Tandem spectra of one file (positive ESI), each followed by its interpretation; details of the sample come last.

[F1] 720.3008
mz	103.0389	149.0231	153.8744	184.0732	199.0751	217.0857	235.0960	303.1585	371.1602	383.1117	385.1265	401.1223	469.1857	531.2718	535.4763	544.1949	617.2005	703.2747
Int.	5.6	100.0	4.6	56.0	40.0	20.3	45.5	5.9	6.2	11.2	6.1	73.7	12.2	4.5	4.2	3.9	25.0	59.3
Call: Precursor loses NH3 to 703.2747. Formula candidates: C39H46NO12+ 0.67. The first would be C39H42O12 as [M+NH4]+. Assuming C39H46NO12+: peaks explained: 703.2747 C39H43O12+, 617.2005 C34H33O11+, 531.2718 C33H39O6+, 469.1857 C26H29O8+, 401.1223 C21H21O8+, 385.1265 C21H21O7+, 383.1117 C21H19O7+, 303.1585 C18H23O4+, 235.0960 C13H15O4+, 217.0857 C13H13O3+, 199.0751 C13H11O2+, 149.0231 C8H5O3+, 103.0389 C4H7O3+. Observed at 18.0 min.

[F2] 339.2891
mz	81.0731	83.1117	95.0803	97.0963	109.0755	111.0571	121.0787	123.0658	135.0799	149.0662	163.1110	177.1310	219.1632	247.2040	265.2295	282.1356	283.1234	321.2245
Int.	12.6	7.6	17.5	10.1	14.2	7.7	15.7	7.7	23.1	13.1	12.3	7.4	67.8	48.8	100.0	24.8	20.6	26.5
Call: Ion formula C21H39O3+; adduct and structure open. This scan alone may not settle the call. Much of the strong signal is not assigned to this ion. Observed at 18.2 min.

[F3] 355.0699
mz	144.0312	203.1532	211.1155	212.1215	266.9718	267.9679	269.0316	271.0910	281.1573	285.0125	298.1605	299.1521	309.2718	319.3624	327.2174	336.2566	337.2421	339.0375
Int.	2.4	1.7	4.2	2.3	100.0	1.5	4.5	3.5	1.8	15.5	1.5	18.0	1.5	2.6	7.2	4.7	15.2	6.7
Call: Likely siloxane background ion. This scan alone may not settle the call. Observed at 18.2 min.

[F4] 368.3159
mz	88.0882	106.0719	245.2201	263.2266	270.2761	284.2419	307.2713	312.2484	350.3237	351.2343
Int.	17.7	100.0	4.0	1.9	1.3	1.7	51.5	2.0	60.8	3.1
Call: Ion formula probably C22H42NO3+. This scan alone may not settle the call. Much of the strong signal is not assigned to this ion. Observed at 18.3 min.

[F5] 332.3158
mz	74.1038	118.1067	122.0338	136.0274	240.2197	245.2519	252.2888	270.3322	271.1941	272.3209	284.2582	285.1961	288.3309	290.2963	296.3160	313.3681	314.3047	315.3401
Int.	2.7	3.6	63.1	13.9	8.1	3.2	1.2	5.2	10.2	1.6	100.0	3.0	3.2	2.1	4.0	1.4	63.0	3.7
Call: Ion formula probably C19H42NO3+. This scan alone may not settle the call. Observed at 18.3 min.
Peaks:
  m/z 284.2582 C17H34NO2+ (C2H8O lost)
  m/z 314.3047 C19H40NO2+ (H2O lost)

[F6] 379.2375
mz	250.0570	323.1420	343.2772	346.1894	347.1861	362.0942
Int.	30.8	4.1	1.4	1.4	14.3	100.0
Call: Ion formula probably C24H31N2O2+. This scan alone may not settle the call. Much of the strong signal is not assigned to this ion. Observed at 18.3 min.

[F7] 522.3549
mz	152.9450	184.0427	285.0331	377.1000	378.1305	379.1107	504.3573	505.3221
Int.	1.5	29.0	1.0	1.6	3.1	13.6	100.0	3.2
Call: Ion formula C26H53NO7P+; adduct and structure open. This scan alone may not settle the call. Much of the strong signal is not assigned to this ion. Observed at 18.4 min.

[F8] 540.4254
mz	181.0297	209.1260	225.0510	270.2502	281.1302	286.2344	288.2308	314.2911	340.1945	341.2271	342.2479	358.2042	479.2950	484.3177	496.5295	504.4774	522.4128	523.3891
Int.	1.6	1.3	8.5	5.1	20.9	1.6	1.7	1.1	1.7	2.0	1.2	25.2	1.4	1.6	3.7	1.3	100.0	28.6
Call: Ion formula C31H58NO6+; adduct and structure open. This scan alone may not settle the call. Observed at 18.4 min.
Peaks:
  m/z 522.4128 C31H56NO5+ (H2O lost)

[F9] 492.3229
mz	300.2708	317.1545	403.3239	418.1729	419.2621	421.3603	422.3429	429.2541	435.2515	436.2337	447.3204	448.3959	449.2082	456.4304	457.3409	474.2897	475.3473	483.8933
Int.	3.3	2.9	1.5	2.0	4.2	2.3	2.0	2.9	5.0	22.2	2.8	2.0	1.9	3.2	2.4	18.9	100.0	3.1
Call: Ion formula probably C28H47NO4P+. This ion alone may not settle the call. Much of the strong signal is not assigned to this ion. Observed at 18.5 min.

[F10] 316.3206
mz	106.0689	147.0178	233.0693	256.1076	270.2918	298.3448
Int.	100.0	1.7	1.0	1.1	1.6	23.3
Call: Ion formula probably C19H42NO2+. Observed at 18.6 min.

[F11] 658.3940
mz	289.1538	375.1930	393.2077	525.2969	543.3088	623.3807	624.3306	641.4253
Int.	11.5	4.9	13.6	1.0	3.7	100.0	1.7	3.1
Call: Ion formula C37H56NO9+; adduct and structure open. Likely class: Benzene and substituted derivatives. This scan alone may not settle the call. Observed at 18.6 min.
Peaks:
  m/z 623.3807 C37H53NO7+•

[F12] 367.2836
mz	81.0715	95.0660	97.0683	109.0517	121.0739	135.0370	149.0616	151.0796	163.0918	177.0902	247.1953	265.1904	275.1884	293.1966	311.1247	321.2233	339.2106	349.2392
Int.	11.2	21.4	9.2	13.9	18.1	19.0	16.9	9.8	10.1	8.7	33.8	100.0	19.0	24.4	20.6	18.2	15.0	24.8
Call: Ion formula probably C22H39O4+. This scan alone may not settle the call. Much of the strong signal is not assigned to this ion. Observed at 18.7 min.

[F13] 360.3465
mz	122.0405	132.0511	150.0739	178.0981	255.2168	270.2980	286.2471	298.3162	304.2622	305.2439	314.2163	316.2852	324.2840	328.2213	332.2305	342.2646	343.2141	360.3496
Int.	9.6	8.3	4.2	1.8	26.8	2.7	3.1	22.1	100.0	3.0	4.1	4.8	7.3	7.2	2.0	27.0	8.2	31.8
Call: Ion formula probably C21H46NO3+. This scan alone may not settle the call. Much of the strong signal is not assigned to this ion. Observed at 18.7 min.

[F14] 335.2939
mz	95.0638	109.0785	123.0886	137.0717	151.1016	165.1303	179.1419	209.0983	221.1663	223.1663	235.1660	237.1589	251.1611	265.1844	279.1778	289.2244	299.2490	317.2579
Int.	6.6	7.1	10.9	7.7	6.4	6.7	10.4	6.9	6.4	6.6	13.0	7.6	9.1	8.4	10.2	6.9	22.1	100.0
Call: Ion formula C22H39O2+; adduct and structure open. This scan alone may not settle the call. Much of the strong signal is not assigned to this ion. Observed at 18.9 min.

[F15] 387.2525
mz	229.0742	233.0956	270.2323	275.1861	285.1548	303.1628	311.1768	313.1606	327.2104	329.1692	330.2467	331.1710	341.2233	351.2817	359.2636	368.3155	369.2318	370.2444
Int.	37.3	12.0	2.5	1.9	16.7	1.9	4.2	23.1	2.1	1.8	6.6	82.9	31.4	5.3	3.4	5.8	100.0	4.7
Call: Ion formula probably C24H35O4+. This scan alone may not settle the call. Much of the strong signal is not assigned to this ion. Observed at 18.9 min.

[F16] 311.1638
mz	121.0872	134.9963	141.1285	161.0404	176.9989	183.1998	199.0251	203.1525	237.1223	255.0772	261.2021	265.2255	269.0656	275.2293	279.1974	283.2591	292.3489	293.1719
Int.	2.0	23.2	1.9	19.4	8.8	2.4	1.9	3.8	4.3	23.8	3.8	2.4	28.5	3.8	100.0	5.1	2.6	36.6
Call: Ion formula C20H23O3+; adduct and structure open. This scan alone may not settle the call. Much of the strong signal is not assigned to this ion. Observed at 19.1 min.

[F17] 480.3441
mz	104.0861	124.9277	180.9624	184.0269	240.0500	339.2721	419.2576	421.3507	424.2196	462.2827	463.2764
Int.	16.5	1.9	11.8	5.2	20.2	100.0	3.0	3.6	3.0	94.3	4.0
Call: Ion formula C24H51NO6P+; adduct and structure open. This scan alone may not settle the call. Observed at 19.2 min.

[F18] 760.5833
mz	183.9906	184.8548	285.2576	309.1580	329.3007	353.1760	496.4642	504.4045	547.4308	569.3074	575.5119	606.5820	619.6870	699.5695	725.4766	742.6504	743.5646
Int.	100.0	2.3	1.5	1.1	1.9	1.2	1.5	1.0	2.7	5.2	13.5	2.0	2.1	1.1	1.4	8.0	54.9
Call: Ion formula probably C42H83NO8P+. This scan alone may not settle the call. Observed at 19.2 min.

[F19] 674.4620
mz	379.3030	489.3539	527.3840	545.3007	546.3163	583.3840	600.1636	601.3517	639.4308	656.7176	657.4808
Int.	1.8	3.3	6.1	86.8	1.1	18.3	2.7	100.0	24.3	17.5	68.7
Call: Ion formula probably C39H64NO8+. This scan alone may not settle the call. Much of the strong signal is not assigned to this ion. Observed at 19.3 min.

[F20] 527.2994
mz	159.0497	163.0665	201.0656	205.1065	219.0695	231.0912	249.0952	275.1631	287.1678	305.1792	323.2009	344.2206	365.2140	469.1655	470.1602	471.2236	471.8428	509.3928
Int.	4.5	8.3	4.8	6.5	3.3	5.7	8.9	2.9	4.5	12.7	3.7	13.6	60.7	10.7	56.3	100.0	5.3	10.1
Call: Ion formula probably C31H43O7+. This scan alone may not settle the call. Much of the strong signal is not assigned to this ion. Observed at 19.3 min.

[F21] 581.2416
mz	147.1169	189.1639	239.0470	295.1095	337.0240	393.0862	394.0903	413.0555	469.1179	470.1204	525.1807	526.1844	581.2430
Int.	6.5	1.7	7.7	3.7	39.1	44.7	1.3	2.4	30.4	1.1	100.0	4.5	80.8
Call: Precursor loses C4H8 to 525.1807. By mass alone: 147.1169 C11H15+. Formula candidates: C30H37N4O6S+ 0.08. Observed at 19.4 min.

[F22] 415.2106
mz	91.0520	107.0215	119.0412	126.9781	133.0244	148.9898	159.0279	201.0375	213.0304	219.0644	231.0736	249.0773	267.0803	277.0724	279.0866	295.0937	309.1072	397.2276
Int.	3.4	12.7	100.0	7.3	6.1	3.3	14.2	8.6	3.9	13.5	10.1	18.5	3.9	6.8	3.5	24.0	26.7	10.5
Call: Ion formula C24H31O6+; adduct and structure open. This scan alone may not settle the call. Much of the strong signal is not assigned to this ion. Observed at 19.4 min.

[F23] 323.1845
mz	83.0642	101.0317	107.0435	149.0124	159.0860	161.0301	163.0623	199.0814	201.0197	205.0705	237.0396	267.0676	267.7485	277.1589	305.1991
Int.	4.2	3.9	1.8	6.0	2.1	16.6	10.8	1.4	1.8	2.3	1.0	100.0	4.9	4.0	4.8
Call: Ion formula probably C18H27O5+. This scan alone may not settle the call. Much of the strong signal is not assigned to this ion. Observed at 19.4 min.

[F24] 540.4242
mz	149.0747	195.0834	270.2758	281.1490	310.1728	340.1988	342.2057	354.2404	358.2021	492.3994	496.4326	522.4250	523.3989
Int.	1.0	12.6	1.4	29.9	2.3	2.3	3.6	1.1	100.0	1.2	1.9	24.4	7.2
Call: Ion formula probably C31H58NO6+. This scan alone may not settle the call. Much of the strong signal is not assigned to this ion. Observed at 19.5 min.

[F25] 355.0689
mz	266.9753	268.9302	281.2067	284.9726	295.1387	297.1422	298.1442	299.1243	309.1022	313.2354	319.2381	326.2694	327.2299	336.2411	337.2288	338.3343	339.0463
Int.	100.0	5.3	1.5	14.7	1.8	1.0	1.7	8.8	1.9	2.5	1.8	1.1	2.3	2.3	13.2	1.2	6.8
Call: Likely inorganic or metal-containing ion. This scan alone may not settle the call. Observed at 19.7 min.

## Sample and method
Species: Homo sapiens
Mass spectrometer: LTQ Orbitrap Velos
Preparation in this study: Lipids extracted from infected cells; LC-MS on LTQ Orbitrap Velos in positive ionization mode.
Time: 72 h post-infection
Strain: 2B4
Method: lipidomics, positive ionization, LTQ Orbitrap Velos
Dose: MOI 5
Material: cells
Treatment: icSARS-CoV infection
Data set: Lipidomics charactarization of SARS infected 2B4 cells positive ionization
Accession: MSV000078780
